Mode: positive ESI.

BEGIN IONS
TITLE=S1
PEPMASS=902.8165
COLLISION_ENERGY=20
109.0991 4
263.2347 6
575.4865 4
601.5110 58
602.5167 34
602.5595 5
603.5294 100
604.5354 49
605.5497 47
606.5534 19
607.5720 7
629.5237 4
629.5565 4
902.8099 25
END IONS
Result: The ion is C57H108NO6+. Likely class: Glycerolipids. Estimated probability 0.99. Elutes at 544 s.
Assigned peaks: 602.5167 C38H68NO4+ | 605.5497 C39H73O4+ | 902.8099 precursor

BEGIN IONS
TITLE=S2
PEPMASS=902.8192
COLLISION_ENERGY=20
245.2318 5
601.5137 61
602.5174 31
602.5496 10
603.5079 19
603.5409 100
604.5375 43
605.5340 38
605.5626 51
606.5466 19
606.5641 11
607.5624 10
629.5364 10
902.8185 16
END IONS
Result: Best ion formula, uncertain: C57H108NO6+. Likely class: Glycerolipids. Estimated probability 0.86. Elutes at 545 s.
Assigned peaks: 602.5496 C39H72NO3+ | 606.5466 C38H72NO4+ | 607.5624 C39H75O4+ | 902.8185 precursor

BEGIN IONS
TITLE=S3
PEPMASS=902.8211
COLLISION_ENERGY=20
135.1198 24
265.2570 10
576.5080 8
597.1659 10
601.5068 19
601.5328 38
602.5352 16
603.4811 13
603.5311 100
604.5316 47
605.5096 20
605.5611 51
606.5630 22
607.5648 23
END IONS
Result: Best ion formula, uncertain: C57H108NO6+. Likely class: Glycerolipids. Estimated probability 0.75. Elutes at 546 s.
Assigned peaks: 603.5311 C39H71O4+ | 605.5096 C38H69O5+ | 607.5648 C39H75O4+

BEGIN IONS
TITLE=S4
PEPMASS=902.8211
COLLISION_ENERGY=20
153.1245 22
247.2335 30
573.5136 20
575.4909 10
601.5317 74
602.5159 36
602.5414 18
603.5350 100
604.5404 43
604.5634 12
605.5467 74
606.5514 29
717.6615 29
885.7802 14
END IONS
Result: Best ion formula, uncertain: C57H108NO6+. Likely class: Glycerolipids. Estimated probability 0.58. Elutes at 546 s.
Assigned peaks: 602.5159 C38H68NO4+ | 603.5350 C39H71O4+ | 604.5634 C39H74NO3+ | 605.5467 C39H73O4+

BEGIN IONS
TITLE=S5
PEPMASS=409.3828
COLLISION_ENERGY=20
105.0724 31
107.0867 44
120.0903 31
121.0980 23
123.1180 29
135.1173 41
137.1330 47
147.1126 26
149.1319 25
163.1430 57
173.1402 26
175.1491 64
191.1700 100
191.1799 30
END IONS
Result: The ion is C30H49+. This scan alone may not settle the call. Much of the strong signal is not assigned to this ion. Elutes at 553 s.

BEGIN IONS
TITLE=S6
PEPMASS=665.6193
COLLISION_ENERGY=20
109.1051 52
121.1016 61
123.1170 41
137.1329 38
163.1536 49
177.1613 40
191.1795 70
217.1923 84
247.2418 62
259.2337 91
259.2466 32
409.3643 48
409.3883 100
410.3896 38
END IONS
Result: Best ion formula, uncertain: C46H81O2+. Much of the strong signal is not assigned to this ion. Elutes at 553 s.

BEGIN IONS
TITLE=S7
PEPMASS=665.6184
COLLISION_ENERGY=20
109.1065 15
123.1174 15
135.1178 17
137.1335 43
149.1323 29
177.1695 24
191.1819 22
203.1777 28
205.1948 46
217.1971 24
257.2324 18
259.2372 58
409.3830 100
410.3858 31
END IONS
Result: Best ion formula, uncertain: C46H81O2+. Elutes at 554 s.

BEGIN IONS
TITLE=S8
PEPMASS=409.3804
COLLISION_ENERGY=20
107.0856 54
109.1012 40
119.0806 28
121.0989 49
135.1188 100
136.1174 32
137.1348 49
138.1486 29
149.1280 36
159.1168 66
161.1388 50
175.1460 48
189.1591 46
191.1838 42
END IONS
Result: Low-mass fragments fit 161.1388 C6H17N4O+, 159.1168 C12H15+, 149.1280 C6H17N2O2+, 119.0806 C4H11N2O2+, 109.1012 C8H13+, 107.0856 C8H11+. No confident formula. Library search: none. Elutes at 554 s.

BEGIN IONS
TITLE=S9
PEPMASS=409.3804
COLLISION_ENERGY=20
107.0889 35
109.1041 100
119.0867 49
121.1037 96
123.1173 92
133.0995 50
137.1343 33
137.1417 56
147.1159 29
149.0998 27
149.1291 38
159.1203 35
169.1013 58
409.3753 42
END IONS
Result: Best ion formula, uncertain: C30H49+. Much of the strong signal is not assigned to this ion. Elutes at 554 s.

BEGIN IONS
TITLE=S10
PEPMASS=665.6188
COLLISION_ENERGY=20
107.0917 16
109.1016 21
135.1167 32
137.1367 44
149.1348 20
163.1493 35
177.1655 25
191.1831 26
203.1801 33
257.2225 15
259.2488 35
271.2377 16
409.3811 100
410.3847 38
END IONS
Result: Best ion formula, uncertain: C46H81O2+. Much of the strong signal is not assigned to this ion. Elutes at 555 s.

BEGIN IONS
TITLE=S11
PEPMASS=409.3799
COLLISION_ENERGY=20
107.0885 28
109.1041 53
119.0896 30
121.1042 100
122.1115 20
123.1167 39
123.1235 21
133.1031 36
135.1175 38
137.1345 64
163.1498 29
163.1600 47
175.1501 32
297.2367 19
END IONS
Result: Best ion formula, uncertain: C30H49+. Much of the strong signal is not assigned to this ion. Elutes at 555 s.

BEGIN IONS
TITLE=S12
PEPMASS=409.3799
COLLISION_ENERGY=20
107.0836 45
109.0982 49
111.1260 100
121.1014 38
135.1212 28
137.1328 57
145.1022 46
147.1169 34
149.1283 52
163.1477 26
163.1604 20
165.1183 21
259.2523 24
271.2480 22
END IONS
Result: Best ion formula, uncertain: C30H49+. Much of the strong signal is not assigned to this ion. Elutes at 555 s.

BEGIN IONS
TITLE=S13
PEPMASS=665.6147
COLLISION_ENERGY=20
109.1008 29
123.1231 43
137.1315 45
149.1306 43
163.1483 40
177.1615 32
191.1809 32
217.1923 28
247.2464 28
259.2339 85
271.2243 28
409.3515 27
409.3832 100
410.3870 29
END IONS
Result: Low-mass fragments fit 163.1483 C12H19+. No confident formula. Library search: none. Elutes at 556 s.

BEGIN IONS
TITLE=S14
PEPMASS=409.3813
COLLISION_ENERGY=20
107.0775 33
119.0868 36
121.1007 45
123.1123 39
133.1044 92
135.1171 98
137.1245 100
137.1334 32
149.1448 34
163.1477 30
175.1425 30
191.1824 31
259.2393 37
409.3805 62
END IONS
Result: Best ion formula, uncertain: C30H49+. Much of the strong signal is not assigned to this ion. Elutes at 556 s.

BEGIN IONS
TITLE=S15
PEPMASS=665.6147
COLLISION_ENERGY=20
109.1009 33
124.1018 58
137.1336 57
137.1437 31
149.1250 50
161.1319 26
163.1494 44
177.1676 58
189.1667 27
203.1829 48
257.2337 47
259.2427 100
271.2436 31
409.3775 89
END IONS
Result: Low-mass fragments fit 163.1494 C12H19+, 137.1336 C10H17+, 109.1009 C8H13+. No confident formula. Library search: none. Elutes at 556 s.

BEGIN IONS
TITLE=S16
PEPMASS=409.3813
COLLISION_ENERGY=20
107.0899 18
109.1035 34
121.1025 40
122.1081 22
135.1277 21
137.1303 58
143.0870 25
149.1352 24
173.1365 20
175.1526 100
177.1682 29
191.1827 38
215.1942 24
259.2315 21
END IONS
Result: Best ion formula, uncertain: C30H49+. Much of the strong signal is not assigned to this ion. Elutes at 556 s.

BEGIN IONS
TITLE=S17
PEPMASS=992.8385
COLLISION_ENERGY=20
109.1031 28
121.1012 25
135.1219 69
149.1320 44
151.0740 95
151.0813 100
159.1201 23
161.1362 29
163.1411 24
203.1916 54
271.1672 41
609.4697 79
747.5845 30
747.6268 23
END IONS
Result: Low-mass fragments fit 121.1012 C9H13+. No confident formula. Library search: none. Elutes at 557 s.

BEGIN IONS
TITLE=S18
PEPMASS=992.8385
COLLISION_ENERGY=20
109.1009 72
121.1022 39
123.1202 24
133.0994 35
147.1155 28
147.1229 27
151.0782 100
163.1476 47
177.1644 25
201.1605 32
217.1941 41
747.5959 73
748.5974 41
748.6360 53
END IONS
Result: Low-mass fragments fit 147.1229 C5H15N4O+, 121.1022 C9H13+, 109.1009 C8H13+. No confident formula. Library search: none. Elutes at 557 s.

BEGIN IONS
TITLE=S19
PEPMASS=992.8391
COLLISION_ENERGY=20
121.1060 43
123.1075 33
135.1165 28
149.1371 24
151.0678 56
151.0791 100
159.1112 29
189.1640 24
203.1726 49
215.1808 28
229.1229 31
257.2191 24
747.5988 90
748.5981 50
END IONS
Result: Low-mass fragments fit 135.1165 C10H15+. No confident formula. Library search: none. Elutes at 557 s.

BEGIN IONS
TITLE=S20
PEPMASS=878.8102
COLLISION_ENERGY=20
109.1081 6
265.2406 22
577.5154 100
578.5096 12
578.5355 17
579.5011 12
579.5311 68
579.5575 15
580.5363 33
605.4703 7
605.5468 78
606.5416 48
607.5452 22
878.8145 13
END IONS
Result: The ion is C55H108NO6+. Likely class: Glycerolipids. This scan alone may not settle the call. Estimated probability 0.95. Elutes at 558 s.
Assigned peaks: 577.5154 C37H69O4+ | 579.5011 C36H67O5+ | 579.5311 C37H71O4+ | 605.5468 C39H73O4+ | 606.5416 C38H72NO4+ | 878.8145 precursor

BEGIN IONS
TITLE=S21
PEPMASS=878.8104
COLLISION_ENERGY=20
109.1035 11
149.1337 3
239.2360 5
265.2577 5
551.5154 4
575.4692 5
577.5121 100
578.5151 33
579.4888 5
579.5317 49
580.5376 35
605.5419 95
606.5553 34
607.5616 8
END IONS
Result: The ion is C55H108NO6+. Elutes at 558 s.

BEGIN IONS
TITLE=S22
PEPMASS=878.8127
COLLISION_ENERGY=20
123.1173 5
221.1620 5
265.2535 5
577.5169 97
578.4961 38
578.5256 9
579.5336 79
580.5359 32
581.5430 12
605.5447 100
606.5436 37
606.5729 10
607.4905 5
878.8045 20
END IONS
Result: The ion is C55H108NO6+. Likely class: Glycerolipids. This scan alone may not settle the call. Estimated probability 0.98. Elutes at 559 s.
Assigned peaks: 123.1173 C9H15+ | 265.2535 C18H33O+ | 577.5169 C37H69O4+ | 579.5336 C37H71O4+ | 606.5436 C38H72NO4+

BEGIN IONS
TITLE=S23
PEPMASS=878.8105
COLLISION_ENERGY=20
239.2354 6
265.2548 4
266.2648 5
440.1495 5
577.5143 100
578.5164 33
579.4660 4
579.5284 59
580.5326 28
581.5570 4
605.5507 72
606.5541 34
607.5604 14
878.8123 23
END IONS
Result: The ion is C55H108NO6+. Elutes at 559 s.

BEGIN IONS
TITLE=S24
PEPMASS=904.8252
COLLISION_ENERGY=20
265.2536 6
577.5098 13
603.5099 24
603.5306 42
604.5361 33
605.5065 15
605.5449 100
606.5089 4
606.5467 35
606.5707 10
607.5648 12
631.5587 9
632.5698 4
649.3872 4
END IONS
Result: The ion is C57H110NO6+. This scan alone may not settle the call. Elutes at 561 s.

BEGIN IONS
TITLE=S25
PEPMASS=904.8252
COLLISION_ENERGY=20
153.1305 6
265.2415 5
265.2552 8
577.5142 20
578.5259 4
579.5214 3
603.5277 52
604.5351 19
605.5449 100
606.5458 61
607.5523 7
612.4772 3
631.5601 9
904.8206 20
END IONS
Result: The ion is C57H110NO6+. This scan alone may not settle the call. Elutes at 561 s.

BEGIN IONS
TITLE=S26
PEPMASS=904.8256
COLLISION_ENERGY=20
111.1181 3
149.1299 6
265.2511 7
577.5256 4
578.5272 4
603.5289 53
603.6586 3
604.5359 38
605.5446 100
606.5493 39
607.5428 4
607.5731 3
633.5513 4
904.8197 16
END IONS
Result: The ion is C57H110NO6+. This scan alone may not settle the call. Elutes at 562 s.

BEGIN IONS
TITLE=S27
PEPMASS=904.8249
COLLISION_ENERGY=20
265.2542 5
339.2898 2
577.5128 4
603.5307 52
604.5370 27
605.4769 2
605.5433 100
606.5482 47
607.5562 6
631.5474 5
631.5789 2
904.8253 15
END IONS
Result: The ion is C57H110NO6+. This scan alone may not settle the call. Elutes at 563 s.

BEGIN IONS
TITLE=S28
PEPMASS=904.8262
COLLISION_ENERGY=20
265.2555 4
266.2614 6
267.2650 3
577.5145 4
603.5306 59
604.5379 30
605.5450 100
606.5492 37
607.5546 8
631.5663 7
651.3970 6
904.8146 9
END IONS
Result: The ion is C57H110NO6+. Likely class: Glycerolipids. Estimated probability 1.00. Elutes at 564 s.
Assigned peaks: 577.5145 C37H69O4+ | 603.5306 C39H71O4+ | 631.5663 C41H75O4+

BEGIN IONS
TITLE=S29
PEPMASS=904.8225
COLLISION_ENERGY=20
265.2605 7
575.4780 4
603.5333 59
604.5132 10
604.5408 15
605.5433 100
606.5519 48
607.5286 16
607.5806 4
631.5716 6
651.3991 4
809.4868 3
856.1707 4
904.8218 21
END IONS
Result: The ion is C57H110NO6+. This scan alone may not settle the call. Elutes at 564 s.

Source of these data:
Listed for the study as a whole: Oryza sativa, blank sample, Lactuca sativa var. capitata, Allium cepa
Acquired on: Waters Xevo G2 Q-Tof
Run details: tissue: leaf, stem; organism: Basella alba; growth med: soil (promix and vermiculite)
Data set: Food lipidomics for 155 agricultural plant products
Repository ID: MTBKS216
